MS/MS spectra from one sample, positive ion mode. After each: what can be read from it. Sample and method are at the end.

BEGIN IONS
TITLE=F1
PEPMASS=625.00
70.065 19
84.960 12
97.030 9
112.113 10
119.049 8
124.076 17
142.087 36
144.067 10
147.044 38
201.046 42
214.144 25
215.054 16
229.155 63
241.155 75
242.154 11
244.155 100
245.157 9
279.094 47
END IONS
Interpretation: Reads as inorganic or metal-containing ion. A better scan would help confirm this. Estimated probability 0.78. Elutes at 1.1 min.

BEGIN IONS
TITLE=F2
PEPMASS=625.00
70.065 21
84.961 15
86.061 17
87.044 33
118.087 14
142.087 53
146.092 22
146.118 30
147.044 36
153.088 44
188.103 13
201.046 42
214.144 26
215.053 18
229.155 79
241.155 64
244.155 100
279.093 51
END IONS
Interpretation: Reads as inorganic or metal-containing ion. A better scan would help confirm this. Estimated probability 0.78. Elutes at 1.0 min.

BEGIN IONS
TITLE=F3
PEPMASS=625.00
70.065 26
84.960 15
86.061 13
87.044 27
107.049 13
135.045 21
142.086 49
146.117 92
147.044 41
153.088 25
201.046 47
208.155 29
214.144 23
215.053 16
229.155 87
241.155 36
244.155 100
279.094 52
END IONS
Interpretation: Reads as inorganic or metal-containing ion. A better scan would help confirm this. Estimated probability 0.78. Elutes at 1.0 min.

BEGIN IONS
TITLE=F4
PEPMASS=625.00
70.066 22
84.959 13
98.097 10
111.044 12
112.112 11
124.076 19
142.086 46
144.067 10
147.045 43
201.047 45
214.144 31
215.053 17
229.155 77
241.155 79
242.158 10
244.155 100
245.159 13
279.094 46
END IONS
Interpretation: Reads as inorganic or metal-containing ion. A better scan would help confirm this. Estimated probability 0.78. Elutes at 1.0 min.

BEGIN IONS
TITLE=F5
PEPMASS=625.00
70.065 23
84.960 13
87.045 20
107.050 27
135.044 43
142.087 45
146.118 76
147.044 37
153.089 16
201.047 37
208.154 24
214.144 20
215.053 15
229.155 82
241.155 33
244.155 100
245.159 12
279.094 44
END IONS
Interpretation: Reads as inorganic or metal-containing ion. A better scan would help confirm this. Estimated probability 0.78. Elutes at 1.0 min.

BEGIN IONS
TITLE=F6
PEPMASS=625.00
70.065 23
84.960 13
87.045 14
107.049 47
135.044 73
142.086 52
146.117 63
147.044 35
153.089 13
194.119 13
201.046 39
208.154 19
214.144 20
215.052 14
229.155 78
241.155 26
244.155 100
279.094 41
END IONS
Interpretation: Reads as inorganic or metal-containing ion. A better scan would help confirm this. Estimated probability 0.78. Elutes at 1.0 min.

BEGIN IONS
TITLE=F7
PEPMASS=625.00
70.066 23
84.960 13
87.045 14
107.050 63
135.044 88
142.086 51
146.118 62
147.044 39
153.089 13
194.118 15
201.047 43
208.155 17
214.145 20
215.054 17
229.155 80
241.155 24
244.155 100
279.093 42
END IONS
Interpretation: Reads as inorganic or metal-containing ion. A better scan would help confirm this. Estimated probability 0.78. Elutes at 1.0 min.

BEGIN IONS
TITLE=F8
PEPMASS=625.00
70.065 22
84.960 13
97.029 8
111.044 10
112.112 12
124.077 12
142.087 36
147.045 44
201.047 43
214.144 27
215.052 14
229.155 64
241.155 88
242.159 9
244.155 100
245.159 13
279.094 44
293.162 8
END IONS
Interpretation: Reads as inorganic or metal-containing ion. A better scan would help confirm this. Estimated probability 0.78. Elutes at 1.1 min.

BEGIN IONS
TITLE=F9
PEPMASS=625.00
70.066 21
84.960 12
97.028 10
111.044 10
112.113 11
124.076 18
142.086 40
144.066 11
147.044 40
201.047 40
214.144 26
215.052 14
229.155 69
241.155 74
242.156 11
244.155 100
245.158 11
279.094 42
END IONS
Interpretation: Reads as inorganic or metal-containing ion. A better scan would help confirm this. Estimated probability 0.78. Elutes at 1.0 min.

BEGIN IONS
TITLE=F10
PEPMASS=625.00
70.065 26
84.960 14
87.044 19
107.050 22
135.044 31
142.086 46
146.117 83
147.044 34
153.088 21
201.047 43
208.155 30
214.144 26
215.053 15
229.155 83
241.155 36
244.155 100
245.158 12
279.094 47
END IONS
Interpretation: Reads as inorganic or metal-containing ion. A better scan would help confirm this. Estimated probability 0.78. Elutes at 1.0 min.

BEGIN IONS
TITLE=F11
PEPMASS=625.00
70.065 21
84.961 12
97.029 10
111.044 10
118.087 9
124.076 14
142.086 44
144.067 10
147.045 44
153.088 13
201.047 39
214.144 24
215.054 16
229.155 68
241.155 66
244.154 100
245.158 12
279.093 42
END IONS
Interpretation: Reads as inorganic or metal-containing ion. A better scan would help confirm this. Estimated probability 0.78. Elutes at 1.0 min.

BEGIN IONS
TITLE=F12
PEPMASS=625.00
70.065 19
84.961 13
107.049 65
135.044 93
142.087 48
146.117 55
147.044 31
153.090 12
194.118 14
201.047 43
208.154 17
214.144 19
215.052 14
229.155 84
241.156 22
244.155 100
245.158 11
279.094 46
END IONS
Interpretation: Reads as inorganic or metal-containing ion. A better scan would help confirm this. Estimated probability 0.78. Elutes at 1.0 min.

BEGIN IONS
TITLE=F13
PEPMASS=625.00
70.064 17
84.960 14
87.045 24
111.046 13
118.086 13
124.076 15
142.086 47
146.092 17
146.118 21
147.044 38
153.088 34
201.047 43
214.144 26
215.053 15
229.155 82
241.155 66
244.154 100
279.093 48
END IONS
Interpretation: Reads as inorganic or metal-containing ion. A better scan would help confirm this. Estimated probability 0.78. Elutes at 1.0 min.

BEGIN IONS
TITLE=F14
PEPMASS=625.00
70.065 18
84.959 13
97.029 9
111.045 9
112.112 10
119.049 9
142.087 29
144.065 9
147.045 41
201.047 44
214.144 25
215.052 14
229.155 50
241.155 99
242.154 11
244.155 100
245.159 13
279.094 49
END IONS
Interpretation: Reads as inorganic or metal-containing ion. A better scan would help confirm this. Estimated probability 0.78. Elutes at 1.1 min.

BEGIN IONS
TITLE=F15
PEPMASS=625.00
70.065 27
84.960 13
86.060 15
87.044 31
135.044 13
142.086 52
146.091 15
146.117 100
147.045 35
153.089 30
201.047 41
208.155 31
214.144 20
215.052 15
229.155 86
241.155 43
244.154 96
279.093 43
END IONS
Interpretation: Reads as inorganic or metal-containing ion. A better scan would help confirm this. Estimated probability 0.78. Elutes at 1.0 min.

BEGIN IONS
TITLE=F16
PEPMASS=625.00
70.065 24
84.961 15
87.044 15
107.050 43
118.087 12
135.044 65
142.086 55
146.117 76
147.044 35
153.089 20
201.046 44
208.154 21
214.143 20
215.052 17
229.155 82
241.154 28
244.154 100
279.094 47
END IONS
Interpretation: Reads as inorganic or metal-containing ion. A better scan would help confirm this. Estimated probability 0.78. Elutes at 1.0 min.

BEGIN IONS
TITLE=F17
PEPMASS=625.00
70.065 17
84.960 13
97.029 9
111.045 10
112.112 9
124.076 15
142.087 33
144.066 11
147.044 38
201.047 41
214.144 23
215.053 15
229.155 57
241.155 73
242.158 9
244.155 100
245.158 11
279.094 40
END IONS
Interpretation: Reads as inorganic or metal-containing ion. A better scan would help confirm this. Estimated probability 0.78. Elutes at 1.1 min.

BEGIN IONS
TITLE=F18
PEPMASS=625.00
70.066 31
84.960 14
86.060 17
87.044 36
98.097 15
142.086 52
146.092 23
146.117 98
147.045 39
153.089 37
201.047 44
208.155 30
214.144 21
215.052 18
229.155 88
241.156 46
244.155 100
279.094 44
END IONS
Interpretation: Reads as inorganic or metal-containing ion. A better scan would help confirm this. Estimated probability 0.78. Elutes at 1.0 min.

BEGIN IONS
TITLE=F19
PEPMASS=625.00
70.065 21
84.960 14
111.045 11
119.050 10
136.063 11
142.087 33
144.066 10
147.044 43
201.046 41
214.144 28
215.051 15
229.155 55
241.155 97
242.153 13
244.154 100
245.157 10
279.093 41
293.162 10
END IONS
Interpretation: Reads as inorganic or metal-containing ion. A better scan would help confirm this. Estimated probability 0.78. Elutes at 1.1 min.

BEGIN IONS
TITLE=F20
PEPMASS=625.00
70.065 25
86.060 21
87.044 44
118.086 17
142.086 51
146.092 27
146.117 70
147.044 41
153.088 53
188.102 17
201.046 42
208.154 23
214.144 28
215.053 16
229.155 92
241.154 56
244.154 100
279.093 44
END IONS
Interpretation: Reads as inorganic or metal-containing ion. A better scan would help confirm this. Estimated probability 0.78. Elutes at 1.0 min.

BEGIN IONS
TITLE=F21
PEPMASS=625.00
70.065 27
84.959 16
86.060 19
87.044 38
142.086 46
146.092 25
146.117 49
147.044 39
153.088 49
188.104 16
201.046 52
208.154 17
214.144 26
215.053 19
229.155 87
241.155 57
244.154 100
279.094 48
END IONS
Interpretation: Reads as inorganic or metal-containing ion. A better scan would help confirm this. Estimated probability 0.78. Elutes at 1.0 min.

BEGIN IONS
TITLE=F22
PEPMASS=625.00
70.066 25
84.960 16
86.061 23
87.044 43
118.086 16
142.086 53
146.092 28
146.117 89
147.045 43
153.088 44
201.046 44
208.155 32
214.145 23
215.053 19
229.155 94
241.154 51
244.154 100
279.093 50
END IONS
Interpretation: Reads as inorganic or metal-containing ion. A better scan would help confirm this. Estimated probability 0.78. Elutes at 1.0 min.

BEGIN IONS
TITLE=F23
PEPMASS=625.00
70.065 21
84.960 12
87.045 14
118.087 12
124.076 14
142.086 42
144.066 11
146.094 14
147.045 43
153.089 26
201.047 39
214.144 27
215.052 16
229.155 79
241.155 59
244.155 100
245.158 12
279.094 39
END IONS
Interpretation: Reads as inorganic or metal-containing ion. A better scan would help confirm this. Estimated probability 0.78. Elutes at 1.0 min.

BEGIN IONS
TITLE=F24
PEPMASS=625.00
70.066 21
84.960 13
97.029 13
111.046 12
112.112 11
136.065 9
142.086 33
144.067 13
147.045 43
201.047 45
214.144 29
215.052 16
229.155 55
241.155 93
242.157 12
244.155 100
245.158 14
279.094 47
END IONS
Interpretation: Reads as inorganic or metal-containing ion. A better scan would help confirm this. Estimated probability 0.78. Elutes at 1.1 min.

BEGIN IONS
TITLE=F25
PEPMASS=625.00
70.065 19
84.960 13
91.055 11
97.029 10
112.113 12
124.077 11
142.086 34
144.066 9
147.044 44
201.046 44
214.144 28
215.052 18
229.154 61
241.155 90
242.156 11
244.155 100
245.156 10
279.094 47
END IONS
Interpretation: Reads as inorganic or metal-containing ion. A better scan would help confirm this. Estimated probability 0.78. Elutes at 1.1 min.

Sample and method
Source given for the study: cover crops
Material: root exudate
Method: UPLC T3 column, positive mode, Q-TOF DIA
Setting: hydroponic
Data set: CoverCrop RootExudates LCMS/MS DIA
